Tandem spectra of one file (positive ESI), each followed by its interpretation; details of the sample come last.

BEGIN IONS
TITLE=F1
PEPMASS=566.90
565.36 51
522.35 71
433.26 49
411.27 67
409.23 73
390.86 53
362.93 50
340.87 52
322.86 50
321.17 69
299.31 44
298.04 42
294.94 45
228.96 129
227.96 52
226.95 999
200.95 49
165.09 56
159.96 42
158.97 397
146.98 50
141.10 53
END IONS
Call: Reads as inorganic or metal-containing ion. A better scan would help confirm this. Observed at 9.9 min.

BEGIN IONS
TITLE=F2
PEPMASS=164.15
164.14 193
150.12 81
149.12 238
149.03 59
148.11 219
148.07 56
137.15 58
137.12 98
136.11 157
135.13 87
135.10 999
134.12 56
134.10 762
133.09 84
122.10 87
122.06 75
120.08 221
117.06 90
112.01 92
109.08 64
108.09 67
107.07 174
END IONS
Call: Tentative composition C11H18N+. A better scan would help confirm this. Observed at 10.3 min.

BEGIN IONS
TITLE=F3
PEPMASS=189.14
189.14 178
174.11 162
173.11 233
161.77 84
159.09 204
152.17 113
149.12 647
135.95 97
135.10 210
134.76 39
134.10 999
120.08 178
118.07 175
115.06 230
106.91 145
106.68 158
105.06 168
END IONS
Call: Composition C12H17N2+; not identified further. A better scan would help confirm this. Observed at 10.0 min.

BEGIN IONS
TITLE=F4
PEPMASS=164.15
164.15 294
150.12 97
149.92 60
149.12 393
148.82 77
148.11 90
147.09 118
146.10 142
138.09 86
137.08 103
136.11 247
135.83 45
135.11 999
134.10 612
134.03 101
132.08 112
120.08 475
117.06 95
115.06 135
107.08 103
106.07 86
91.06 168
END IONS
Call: Composition C11H18N+; not identified further. A better scan would help confirm this. Observed at 9.8 min.

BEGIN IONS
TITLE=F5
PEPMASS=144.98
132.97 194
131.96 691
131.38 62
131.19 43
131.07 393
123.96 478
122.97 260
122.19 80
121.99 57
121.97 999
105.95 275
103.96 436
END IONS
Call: Tentative composition C5H2N2NaS+. The call may need more than this one scan. Observed at 10.2 min.

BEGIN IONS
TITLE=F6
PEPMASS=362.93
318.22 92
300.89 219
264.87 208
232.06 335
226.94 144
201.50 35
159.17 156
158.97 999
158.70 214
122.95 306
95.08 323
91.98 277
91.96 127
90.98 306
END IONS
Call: Reads as inorganic or metal-containing ion. A better scan would help confirm this. Observed at 9.8 min.

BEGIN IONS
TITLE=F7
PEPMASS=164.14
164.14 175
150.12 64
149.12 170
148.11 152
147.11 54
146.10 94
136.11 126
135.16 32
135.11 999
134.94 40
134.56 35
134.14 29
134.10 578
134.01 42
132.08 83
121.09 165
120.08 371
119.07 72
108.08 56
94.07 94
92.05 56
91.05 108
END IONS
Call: C11H18N+; most likely C11H17N as [M+H]+. No structure assigned. A better scan would help confirm this. Observed at 9.8 min.

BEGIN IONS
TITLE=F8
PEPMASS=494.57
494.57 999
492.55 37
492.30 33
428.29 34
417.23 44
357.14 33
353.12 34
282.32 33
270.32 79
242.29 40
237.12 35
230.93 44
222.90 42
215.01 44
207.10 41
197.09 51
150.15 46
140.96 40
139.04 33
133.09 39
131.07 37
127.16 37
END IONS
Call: Tentative composition C34H72N+. The call may need more than this one scan. Observed at 10.8 min.

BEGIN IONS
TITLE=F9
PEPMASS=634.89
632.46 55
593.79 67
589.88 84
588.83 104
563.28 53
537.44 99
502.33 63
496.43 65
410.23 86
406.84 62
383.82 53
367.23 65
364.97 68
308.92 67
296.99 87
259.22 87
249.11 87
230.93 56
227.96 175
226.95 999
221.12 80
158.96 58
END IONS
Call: Reads as inorganic or metal-containing ion. A better scan would help confirm this. Observed at 9.5 min.

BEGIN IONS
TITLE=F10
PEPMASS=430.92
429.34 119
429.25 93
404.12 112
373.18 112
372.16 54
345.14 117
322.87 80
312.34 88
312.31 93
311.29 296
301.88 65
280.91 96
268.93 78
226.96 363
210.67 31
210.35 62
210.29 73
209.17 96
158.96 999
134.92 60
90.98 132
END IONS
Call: Reads as inorganic or metal-containing ion. A better scan would help confirm this. Observed at 9.8 min.

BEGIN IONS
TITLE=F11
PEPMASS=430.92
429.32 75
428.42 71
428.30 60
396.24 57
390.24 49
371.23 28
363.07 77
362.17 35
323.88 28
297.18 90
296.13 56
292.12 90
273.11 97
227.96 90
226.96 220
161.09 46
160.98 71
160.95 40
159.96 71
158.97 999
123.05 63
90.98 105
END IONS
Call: Reads as inorganic or metal-containing ion. A better scan would help confirm this. Observed at 10.9 min.

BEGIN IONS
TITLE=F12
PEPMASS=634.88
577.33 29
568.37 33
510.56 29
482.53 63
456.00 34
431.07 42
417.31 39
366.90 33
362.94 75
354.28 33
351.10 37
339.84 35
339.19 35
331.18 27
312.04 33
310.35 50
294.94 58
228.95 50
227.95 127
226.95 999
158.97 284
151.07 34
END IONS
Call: Reads as inorganic or metal-containing ion. A better scan would help confirm this. Observed at 11.0 min.

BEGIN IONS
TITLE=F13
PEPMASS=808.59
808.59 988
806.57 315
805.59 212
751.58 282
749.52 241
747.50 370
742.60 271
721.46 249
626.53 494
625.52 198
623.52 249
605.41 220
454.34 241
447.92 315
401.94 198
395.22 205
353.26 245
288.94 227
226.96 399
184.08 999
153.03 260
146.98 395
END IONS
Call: Tentative composition C44H84NNaO8P+. This ion alone may not settle the call. Observed at 9.5 min.

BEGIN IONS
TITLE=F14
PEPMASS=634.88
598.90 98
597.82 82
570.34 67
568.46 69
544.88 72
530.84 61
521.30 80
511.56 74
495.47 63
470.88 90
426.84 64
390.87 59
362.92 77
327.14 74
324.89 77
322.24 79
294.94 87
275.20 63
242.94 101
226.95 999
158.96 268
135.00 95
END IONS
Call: Reads as inorganic or metal-containing ion. A better scan would help confirm this. Observed at 9.5 min.

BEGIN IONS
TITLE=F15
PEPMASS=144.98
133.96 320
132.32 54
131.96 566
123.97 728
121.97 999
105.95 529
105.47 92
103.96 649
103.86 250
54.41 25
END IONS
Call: Tentative composition C5H2N2NaS+. The call may need more than this one scan. Observed at 10.9 min.

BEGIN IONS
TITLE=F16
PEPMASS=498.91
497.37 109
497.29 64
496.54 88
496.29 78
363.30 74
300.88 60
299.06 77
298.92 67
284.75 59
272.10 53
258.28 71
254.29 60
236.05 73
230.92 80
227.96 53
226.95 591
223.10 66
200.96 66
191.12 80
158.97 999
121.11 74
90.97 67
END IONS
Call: Reads as inorganic or metal-containing ion. A better scan would help confirm this. Observed at 10.4 min.

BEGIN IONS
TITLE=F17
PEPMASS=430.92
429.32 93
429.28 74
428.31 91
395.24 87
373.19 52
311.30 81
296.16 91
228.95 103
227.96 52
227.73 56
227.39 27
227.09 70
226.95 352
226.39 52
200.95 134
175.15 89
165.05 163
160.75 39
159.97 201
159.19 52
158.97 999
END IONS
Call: Reads as inorganic or metal-containing ion. A better scan would help confirm this. Observed at 10.8 min.

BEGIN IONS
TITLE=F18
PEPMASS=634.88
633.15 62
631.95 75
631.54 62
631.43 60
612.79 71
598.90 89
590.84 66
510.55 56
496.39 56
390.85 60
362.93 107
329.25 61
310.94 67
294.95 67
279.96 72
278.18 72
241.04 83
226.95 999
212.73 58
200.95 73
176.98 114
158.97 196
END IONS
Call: Reads as inorganic or metal-containing ion. A better scan would help confirm this. Observed at 10.1 min.

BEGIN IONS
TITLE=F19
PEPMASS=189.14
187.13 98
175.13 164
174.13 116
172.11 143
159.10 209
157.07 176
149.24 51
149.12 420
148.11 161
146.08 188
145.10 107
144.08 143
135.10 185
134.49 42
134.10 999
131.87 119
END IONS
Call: Composition C12H17N2+; not identified further. A better scan would help confirm this. Observed at 10.7 min.

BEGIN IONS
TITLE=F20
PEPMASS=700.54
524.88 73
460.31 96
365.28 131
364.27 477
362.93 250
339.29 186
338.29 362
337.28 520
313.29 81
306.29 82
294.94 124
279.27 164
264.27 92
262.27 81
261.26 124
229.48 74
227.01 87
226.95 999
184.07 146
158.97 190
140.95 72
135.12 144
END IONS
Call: Tentative composition C39H75NO7P+. A better scan would help confirm this. Observed at 9.9 min.

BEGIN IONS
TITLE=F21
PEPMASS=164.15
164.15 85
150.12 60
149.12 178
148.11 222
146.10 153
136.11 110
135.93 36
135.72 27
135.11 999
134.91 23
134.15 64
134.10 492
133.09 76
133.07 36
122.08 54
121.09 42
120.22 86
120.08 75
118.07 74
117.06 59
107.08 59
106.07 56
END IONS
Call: C11H18N+; most likely C11H17N as [M+H]+. No structure assigned. A better scan would help confirm this. Observed at 10.4 min.

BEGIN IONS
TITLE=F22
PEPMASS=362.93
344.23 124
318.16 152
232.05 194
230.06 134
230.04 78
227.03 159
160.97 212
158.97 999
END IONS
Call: Reads as inorganic or metal-containing ion. A better scan would help confirm this. Observed at 10.4 min.

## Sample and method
Organism or sample type: Homo sapiens
Instrument: maXis
Extract: ethyl acetate then methanol
Method: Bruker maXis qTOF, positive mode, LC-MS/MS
Clinical group: cystic fibrosis
Material: sputum
Project: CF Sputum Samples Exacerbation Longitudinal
Tags: cystic fibrosis, sputum
Repository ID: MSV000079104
